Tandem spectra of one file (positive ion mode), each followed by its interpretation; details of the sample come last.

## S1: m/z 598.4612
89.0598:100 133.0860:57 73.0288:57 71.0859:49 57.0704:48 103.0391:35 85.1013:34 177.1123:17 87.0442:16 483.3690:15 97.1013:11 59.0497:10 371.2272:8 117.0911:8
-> Small ions: 103.0391 C4H7O3+, 97.1013 C7H13+, 89.0598 C4H9O2+, 87.0442 C4H7O2+, 85.1013 C6H13+, 73.0288 C3H5O2+, 71.0859 C5H11+, 59.0497 C3H7O+, 57.0704 C4H9+. Possible markers: 89.0598 (polyethylene glycol unit). RT 303 s.

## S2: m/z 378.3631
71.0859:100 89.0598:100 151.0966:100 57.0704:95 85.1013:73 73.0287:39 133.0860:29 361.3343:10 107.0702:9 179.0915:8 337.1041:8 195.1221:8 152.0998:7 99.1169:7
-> Small ions: 107.0702 C4H11O3+, 99.1169 C7H15+, 89.0598 C4H9O2+, 85.1013 C6H13+, 73.0287 C3H5O2+, 71.0859 C5H11+, 57.0704 C4H9+. Possible markers: 89.0598 (polyethylene glycol unit). RT 303 s.

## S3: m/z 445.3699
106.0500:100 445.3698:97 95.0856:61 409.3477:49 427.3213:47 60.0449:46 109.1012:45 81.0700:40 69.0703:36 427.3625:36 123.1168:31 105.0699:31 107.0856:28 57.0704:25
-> Composition C29H49O3+; not identified further. Likely class: Steroids and steroid derivatives. This scan alone may not settle the call. RT 305 s.
Assigned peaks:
57.0704: C4H9+
69.0703: C5H9+
81.0700: C6H9+
95.0856: C7H11+
105.0699: C8H9+
107.0856: C8H11+
109.1012: C8H13+
123.1168: C9H15+
409.3477: C29H45O+
445.3698: C29H49O3+ (precursor)

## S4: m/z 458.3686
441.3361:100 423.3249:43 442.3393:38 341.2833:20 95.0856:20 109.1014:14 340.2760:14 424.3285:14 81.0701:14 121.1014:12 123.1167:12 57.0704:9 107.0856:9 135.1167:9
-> Small ions: 135.1167 C10H15+, 123.1167 C9H15+, 121.1014 C9H13+, 109.1014 C8H13+, 107.0856 C8H11+, 95.0856 C7H11+, 81.0701 C6H9+, 57.0704 C4H9+. RT 310 s.

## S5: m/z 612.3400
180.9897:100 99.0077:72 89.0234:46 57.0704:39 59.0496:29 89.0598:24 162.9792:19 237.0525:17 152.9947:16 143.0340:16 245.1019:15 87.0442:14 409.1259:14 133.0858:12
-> Small ions: 99.0077 C4H3O3+, 89.0598 C4H9O2+, 89.0234 C3H5O3+, 87.0442 C4H7O2+, 59.0496 C3H7O+, 57.0704 C4H9+. Possible markers: 89.0598 (polyethylene glycol unit). RT 311 s.

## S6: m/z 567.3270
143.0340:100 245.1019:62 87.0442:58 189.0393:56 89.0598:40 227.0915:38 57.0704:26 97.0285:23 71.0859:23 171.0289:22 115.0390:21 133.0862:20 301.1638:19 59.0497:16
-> Ranked ion formulas (unconfirmed): C29H47N2O9+ 0.10. Small ions: 115.0390 C5H7O3+, 89.0598 C4H9O2+, 87.0442 C4H7O2+, 71.0859 C5H11+, 59.0497 C3H7O+, 57.0704 C4H9+. Possible markers: 89.0598 (polyethylene glycol unit). RT 312 s.

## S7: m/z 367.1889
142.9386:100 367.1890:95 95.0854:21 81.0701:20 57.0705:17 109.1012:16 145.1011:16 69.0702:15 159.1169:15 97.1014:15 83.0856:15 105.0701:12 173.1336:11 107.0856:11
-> Small ions: 173.1336 C13H17+, 159.1169 C12H15+, 145.1011 C11H13+, 109.1012 C8H13+, 107.0856 C8H11+, 105.0701 C8H9+, 97.1014 C7H13+, 95.0854 C7H11+, 83.0856 C6H11+, 81.0701 C6H9+, 69.0702 C5H9+, 57.0705 C4H9+. RT 312 s.

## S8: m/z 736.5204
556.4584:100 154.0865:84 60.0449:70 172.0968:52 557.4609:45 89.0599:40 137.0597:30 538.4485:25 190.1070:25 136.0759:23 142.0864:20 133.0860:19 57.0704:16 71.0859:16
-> Ion formula probably C38H74NO12+. RT 313 s.
Assigned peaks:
57.0704: C4H9+
60.0449: C2H6NO+
71.0859: C5H11+
89.0599: C4H9O2+
133.0860: C6H13O3+
136.0759: C8H10NO+
137.0597: C8H9O2+
142.0864: C7H12NO2+
154.0865: C8H12NO2+
172.0968: C8H14NO3+
190.1070: C8H16NO4+
538.4485: C32H60NO5+
556.4584: C32H62NO6+

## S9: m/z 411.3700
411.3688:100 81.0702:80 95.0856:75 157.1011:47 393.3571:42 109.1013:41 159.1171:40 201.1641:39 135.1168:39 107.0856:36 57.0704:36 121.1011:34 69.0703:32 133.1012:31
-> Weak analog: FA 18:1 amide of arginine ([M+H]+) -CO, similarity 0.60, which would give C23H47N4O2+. Ranked ion formulas (unconfirmed): C23H47N4O2+ 0.79. The first would be C23H46N4O2 as [M+H]+. Assuming C23H47N4O2+: fragment formulas: 393.3571 C23H45N4O+, 201.1641 C15H21+, 159.1171 C12H15+, 157.1011 C12H13+, 135.1168 C10H15+, 133.1012 C10H13+, 121.1011 C9H13+, 109.1013 C8H13+, 107.0856 C8H11+, 95.0856 C7H11+, 81.0702 C6H9+, 69.0703 C5H9+, 57.0704 C4H9+. RT 316 s.

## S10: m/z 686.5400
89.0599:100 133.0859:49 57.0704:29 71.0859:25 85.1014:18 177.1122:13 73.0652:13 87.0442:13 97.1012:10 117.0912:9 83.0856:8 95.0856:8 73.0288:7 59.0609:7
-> [M+NH4]+ of C35H72O11; a weak lead is CCCCCCCCCCCCCCCOCCOCCOCCOCCOCCOCCOCCOCCOCCOCCO or something close to it. Likely class: Organooxygen compounds. RT 316 s.
Assigned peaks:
57.0704: C4H9+
71.0859: C5H11+
73.0288: C3H5O2+
73.0652: C4H9O+
83.0856: C6H11+
85.1014: C6H13+
87.0442: C4H7O2+
89.0599: C4H9O2+
95.0856: C7H11+
97.1012: C7H13+
117.0912: C6H13O2+
133.0859: C6H13O3+
177.1122: C8H17O4+
Ranked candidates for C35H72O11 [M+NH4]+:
CCCCCCCCCCCCCCCOCCOCCOCCOCCOCCOCCOCCOCCOCCOCCO 0.40
not listed 0.60

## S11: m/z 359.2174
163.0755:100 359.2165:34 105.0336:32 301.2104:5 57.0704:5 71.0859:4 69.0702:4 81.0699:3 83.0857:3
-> Ranked ion formulas (unconfirmed): C17H31N2O6+ 0.72. The first would be C17H30N2O6 as [M+H]+. Assuming C17H31N2O6+: fragments: 301.2104 C15H29N2O4+, 163.0755 C10H11O2+, 105.0336 C7H5O+, 71.0859 C5H11+, 57.0704 C4H9+. RT 316 s.

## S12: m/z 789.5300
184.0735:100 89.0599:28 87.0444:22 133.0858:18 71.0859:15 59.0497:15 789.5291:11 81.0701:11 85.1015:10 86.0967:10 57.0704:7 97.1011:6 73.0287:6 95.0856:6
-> Small ions: 97.1011 C7H13+, 95.0856 C7H11+, 89.0599 C4H9O2+, 87.0444 C4H7O2+, 86.0967 C5H12N+, 85.1015 C6H13+, 81.0701 C6H9+, 73.0287 C3H5O2+, 71.0859 C5H11+, 59.0497 C3H7O+, 57.0704 C4H9+. Possible markers: 89.0599 (polyethylene glycol unit). RT 317 s.

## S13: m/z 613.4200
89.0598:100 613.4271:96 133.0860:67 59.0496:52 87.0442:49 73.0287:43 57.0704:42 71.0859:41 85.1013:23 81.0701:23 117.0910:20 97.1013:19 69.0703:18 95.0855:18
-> Ranked ion formulas (unconfirmed): C34H62O7P+ 0.20. Small ions: 97.1013 C7H13+, 95.0855 C7H11+, 89.0598 C4H9O2+, 87.0442 C4H7O2+, 85.1013 C6H13+, 81.0701 C6H9+, 73.0287 C3H5O2+, 71.0859 C5H11+, 69.0703 C5H9+, 59.0496 C3H7O+, 57.0704 C4H9+. Possible markers: 89.0598 (polyethylene glycol unit). RT 320 s.

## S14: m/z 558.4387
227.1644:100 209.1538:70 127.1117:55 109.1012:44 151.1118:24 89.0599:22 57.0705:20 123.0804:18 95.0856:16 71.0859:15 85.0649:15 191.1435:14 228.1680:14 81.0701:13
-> Ion formula probably C31H60NO7+. This spectrum alone may not be enough to confirm it. RT 321 s.
Assigned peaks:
57.0705: C4H9+
71.0859: C5H11+
81.0701: C6H9+
85.0649: C5H9O+
95.0856: C7H11+
109.1012: C8H13+
123.0804: C8H11O+
127.1117: C8H15O+
151.1118: C10H15O+
191.1435: C13H19O+
209.1538: C13H21O2+
227.1644: C13H23O3+

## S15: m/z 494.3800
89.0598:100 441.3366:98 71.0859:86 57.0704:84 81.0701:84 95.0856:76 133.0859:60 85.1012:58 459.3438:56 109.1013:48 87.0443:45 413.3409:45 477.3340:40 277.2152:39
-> Precursor loses H2O + NH3 to 459.3438. Small ions: 109.1013 C8H13+, 95.0856 C7H11+, 89.0598 C4H9O2+, 87.0443 C4H7O2+, 85.1012 C6H13+, 81.0701 C6H9+, 71.0859 C5H11+, 57.0704 C4H9+. Possible markers: 89.0598 (polyethylene glycol unit). RT 321 s.

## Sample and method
Species: Homo sapiens
Instrument: Q Exactive
Extract: ethanol-water (9:1)
Material: arm skin swab
Method: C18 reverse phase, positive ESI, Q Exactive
Time: day 6
